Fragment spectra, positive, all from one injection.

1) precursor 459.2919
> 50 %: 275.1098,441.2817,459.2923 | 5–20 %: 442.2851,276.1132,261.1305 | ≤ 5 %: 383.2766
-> Ion C22H44NaO8+, likely [M+Na]+ of C22H44O8; structure open. (p = 0.85). RT = 14.3 min.
Peak formulas, by exact mass: 261.1305 C10H22NaO6+; 275.1098 C10H20NaO7+; 441.2817 C22H42NaO7+; 459.2923 C22H44NaO8+ precursor

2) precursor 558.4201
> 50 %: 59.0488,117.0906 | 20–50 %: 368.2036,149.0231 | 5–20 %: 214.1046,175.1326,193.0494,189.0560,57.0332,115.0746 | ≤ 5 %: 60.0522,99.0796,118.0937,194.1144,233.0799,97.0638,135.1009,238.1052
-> Likely PPG (9), CC(O)COC(C)COC(C)COC(C)COC(C)COC(C)COC(C)COC(C)COC(C)CO (C27H56O10, [M+NH4]+). (p = 0.84). RT = 14.2 min.
Possible structures for C27H56O10 [M+NH4]+ (probability): PPG (9), CC(O)COC(C)COC(C)COC(C)COC(C)COC(C)COC(C)COC(C)COC(C)CO 0.84; other 0.16
Peak formulas, by exact mass: 57.0332 C3H5O+; 59.0488 C3H7O+; 99.0796 C6H11O+; 115.0746 C6H11O2+; 117.0906 C6H13O2+; 149.0231 C8H5O3+; 175.1326 C9H19O3+; 193.0494 C10H9O4+

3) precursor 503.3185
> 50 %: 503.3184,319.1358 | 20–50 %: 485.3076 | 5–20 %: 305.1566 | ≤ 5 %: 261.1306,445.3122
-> Ion C24H48NaO9+, likely [M+Na]+ of C24H48O9; structure open. (p = 0.81). RT = 14.5 min.
Peak formulas, by exact mass: 305.1566 C12H26NaO7+; 319.1358 C12H24NaO8+; 485.3076 C24H46NaO8+; 503.3184 C24H48NaO9+ precursor

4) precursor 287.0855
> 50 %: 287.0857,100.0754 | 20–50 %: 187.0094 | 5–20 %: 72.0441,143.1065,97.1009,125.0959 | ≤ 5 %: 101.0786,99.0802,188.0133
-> By mass alone: 100.0754 C5H10NO+, 72.0441 C3H6NO+. Formula: undetermined. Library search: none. RT = 13.8 min

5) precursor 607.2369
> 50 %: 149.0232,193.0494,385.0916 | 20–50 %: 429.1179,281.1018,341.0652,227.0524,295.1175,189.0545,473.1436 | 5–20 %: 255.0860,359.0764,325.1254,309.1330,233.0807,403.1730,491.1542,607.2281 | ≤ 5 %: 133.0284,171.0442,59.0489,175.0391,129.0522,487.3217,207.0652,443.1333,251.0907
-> Tentative composition C28H40NaO13+. This scan alone may not settle the call. (p = 0.66). RT = 14.1 min.
Peak formulas, by exact mass: 59.0489 C3H7O+; 133.0284 C8H5O2+; 149.0232 C8H5O3+; 171.0442 C11H7O2+; 189.0545 C11H9O3+; 193.0494 C10H9O4+; 227.0524 C8H12NaO6+; 233.0807 C13H13O4+; 255.0860 C12H15O6+; 281.1018 C14H17O6+; 295.1175 C15H19O6+; 309.1330 C16H21O6+; 325.1254 C14H22NaO7+; 403.1730 C20H28NaO7+; 607.2281 C28H40NaO13+ precursor

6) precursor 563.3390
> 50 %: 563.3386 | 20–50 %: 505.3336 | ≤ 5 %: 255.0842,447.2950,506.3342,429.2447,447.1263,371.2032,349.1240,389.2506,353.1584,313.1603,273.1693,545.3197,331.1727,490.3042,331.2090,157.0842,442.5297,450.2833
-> Ion C26H52NaO11+, likely [M+Na]+ of C26H52O11; structure open. (p = 0.78). RT = 13.7 min.
Possible structures for C26H52O11 [M+Na]+ (probability): CC(O)COC(C)COC(C)COC(C)COC(C)COC(C)COC(C)COC(C)COCC(=O)O (in silico) 0.09; CC(CO)OCC(C)OCC(C)OCC(C)OCC(C)OCC(C)OCC(C)OCC(C)OCC(=O)O (in silico) 0.06; other 0.85
Peak formulas, by exact mass: 371.2032 C17H32NaO7+; 389.2506 C18H38NaO7+; 429.2447 C20H38NaO8+; 447.2950 C23H43O8+; 505.3336 C24H50NaO9+; 563.3386 C26H52NaO11+ precursor

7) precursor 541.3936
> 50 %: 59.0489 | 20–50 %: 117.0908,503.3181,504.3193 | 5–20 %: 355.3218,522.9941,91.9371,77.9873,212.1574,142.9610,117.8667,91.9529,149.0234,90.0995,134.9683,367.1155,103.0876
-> Tentatively PPG (9), CC(O)COC(C)COC(C)COC(C)COC(C)COC(C)COC(C)COC(C)COC(C)CO (C27H56O10, [M+H]+). This scan alone may not settle the call. (p = 0.57). RT = 14.4 min.
Possible structures for C27H56O10 [M+H]+ (probability): PPG (9), CC(O)COC(C)COC(C)COC(C)COC(C)COC(C)COC(C)COC(C)COC(C)CO 0.57; other 0.43
Peak formulas, by exact mass: 59.0489 C3H7O+; 117.0908 C6H13O2+; 149.0234 C8H5O3+

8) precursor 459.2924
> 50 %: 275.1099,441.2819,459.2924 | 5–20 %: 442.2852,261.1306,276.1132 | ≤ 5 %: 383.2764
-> Ion C22H44NaO8+, likely [M+Na]+ of C22H44O8; structure open. (p = 0.85). RT = 14.3 min.
Peak formulas, by exact mass: 261.1306 C10H22NaO6+; 275.1099 C10H20NaO7+; 441.2819 C22H42NaO7+; 459.2924 C22H44NaO8+ precursor

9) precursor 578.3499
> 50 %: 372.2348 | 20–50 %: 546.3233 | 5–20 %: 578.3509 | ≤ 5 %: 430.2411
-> Neutral losses: CH4O to 546.3233. Ranked ion formulas (unconfirmed): C32H52NO6S+, score 0.19. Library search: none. RT = 13.7 min

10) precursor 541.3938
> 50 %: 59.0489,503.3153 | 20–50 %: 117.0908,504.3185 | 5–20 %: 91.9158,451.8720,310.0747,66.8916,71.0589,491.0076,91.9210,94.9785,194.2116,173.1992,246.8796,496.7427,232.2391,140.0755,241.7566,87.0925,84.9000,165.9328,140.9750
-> Likely PPG (9), CC(O)COC(C)COC(C)COC(C)COC(C)COC(C)COC(C)COC(C)COC(C)CO (C27H56O10, [M+H]+). RT = 14.4 min

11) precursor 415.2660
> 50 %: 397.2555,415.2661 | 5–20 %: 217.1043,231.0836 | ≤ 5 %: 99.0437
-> Ion C20H40NaO7+, likely [M+Na]+ of C20H40O7; structure open. (p = 0.76). RT = 14.1 min.
Peak formulas, by exact mass: 217.1043 C8H18NaO5+; 231.0836 C8H16NaO6+; 397.2555 C20H38NaO6+; 415.2661 C20H40NaO7+ precursor

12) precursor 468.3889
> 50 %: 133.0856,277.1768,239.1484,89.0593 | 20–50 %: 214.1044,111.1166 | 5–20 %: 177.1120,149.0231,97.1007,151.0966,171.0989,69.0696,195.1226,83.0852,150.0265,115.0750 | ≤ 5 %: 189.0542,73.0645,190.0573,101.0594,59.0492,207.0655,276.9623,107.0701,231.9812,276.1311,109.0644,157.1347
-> Tentatively Hexaethylene glycol monododecyl ether, CCCCCCCCCCCCOCCOCCOCCOCCOCCOCCO or a related isomer (C24H50O7, [M+NH4]+). (p = 0.52). RT = 14.0 min.
Possible structures for C24H50O7 [M+NH4]+ (probability): OCCCCCCCCCCCCCCOCCOCCOCCOCCOCCO (in silico) 0.08; CCCCCCCCCCCCC(O)COCCOCCOCCOCCOCCO 0.06; Hexaethylene glycol monododecyl ether, CCCCCCCCCCCCOCCOCCOCCOCCOCCOCCO 0.04; other 0.82
Peak formulas, by exact mass: 69.0696 C5H9+; 73.0645 C4H9O+; 83.0852 C6H11+; 97.1007 C7H13+; 101.0594 C5H9O2+; 111.1166 C8H15+; 115.0750 C6H11O2+; 151.0966 C6H15O4+; 195.1226 C8H19O5+; 239.1484 C10H23O6+

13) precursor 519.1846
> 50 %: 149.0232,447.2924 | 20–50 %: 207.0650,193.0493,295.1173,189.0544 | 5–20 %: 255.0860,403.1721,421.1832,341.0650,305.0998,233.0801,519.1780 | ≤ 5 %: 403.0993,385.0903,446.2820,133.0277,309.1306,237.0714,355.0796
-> Tentative composition C26H31O11+. (p = 0.57). RT = 13.8 min.
Peak formulas, by exact mass: 149.0232 C8H5O3+; 189.0544 C11H9O3+; 193.0493 C10H9O4+; 207.0650 C11H11O4+; 233.0801 C13H13O4+; 255.0860 C12H15O6+; 295.1173 C15H19O6+; 341.0650 C18H13O7+

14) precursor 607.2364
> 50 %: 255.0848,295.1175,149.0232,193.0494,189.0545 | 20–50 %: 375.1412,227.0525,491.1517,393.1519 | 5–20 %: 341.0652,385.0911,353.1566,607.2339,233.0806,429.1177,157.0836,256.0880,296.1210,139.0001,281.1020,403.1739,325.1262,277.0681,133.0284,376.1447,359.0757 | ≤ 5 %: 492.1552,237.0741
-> Tentative composition C28H40NaO13+. This scan alone may not settle the call. (p = 0.70). RT = 14.0 min.
Peak formulas, by exact mass: 133.0284 C8H5O2+; 139.0001 C4H4NaO4+; 149.0232 C8H5O3+; 157.0836 C6H14NaO3+; 189.0545 C11H9O3+; 193.0494 C10H9O4+; 227.0525 C8H12NaO6+; 233.0806 C13H13O4+; 277.0681 C12H14NaO6+; 281.1020 C14H17O6+; 295.1175 C15H19O6+; 325.1262 C14H22NaO7+; 353.1566 C16H26NaO7+; 375.1412 C18H24NaO7+; 393.1519 C18H26NaO8+; 403.1739 C22H27O7+; 491.1517 C22H28NaO11+; 607.2339 C28H40NaO13+ precursor

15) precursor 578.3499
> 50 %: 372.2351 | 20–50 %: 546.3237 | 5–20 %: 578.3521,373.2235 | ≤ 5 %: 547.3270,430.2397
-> Tentative composition C26H53NNaO11+. This ion alone may not settle the call. (p = 0.72). RT = 13.9 min.
Peak formulas, by exact mass: 372.2351 C17H35NNaO6+; 546.3237 C25H49NNaO10+; 578.3521 C26H53NNaO11+ precursor

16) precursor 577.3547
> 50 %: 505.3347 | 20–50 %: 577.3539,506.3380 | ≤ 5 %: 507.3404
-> Ion C27H54NaO11+, likely [M+Na]+ of C27H54O11; structure open. This scan alone may not settle the call. (p = 0.78). RT = 14.4 min.
Possible structures for C27H54O11 [M+Na]+ (probability): CC(O)COC(C)COC(C)COC(C)COC(C)COC(C)COC(C)COC(C)COCCC(=O)O 0.23; CCCCCCCCOCCOCCOCCOCCOCCOCCOCCOCCOCCC(=O)O 0.22; other 0.55

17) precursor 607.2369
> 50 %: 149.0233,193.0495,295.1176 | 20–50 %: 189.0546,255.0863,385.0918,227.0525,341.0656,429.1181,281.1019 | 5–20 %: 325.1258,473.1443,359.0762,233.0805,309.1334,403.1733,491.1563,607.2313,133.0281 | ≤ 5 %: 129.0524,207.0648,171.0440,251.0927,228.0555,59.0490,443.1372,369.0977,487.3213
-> Tentative composition C28H40NaO13+. This scan alone may not settle the call. (p = 0.66). RT = 14.2 min.
Peak formulas, by exact mass: 129.0524 C4H10NaO3+; 133.0281 C8H5O2+; 149.0233 C8H5O3+; 189.0546 C11H9O3+; 193.0495 C10H9O4+; 227.0525 C8H12NaO6+; 233.0805 C13H13O4+; 255.0863 C12H15O6+; 281.1019 C14H17O6+; 295.1176 C15H19O6+; 309.1334 C16H21O6+; 325.1258 C14H22NaO7+; 607.2313 C28H40NaO13+ precursor

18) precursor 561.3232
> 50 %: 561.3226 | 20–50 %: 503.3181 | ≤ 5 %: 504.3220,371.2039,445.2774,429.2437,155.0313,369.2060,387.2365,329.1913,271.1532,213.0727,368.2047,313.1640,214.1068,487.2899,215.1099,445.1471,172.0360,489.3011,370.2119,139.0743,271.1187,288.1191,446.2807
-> Ion C26H50NaO11+, likely [M+Na]+ of C26H50O11; structure open. (p = 0.74). RT = 13.9 min.
Peak formulas, by exact mass: 155.0313 C5H8NaO4+; 213.0727 C8H14NaO5+; 271.1532 C14H23O5+; 371.2039 C17H32NaO7+; 387.2365 C20H35O7+; 429.2437 C20H38NaO8+; 503.3181 C24H48NaO9+; 561.3226 C26H50NaO11+ precursor

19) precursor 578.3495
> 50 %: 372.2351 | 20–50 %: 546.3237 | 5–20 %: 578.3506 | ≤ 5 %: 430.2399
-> Neutral losses: CH4O to 546.3237. Ranked ion formulas (unconfirmed): C32H52NO6S+, score 0.15. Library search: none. RT = 13.7 min

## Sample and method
Source given for the study: environmental samples
Mass spectrometer: Q Exactive
Preparation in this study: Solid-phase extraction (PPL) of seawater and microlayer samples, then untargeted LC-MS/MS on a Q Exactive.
Setting: seaspray mesocosm
Extract: solid-phase extraction (PPL)
Material: filter
Data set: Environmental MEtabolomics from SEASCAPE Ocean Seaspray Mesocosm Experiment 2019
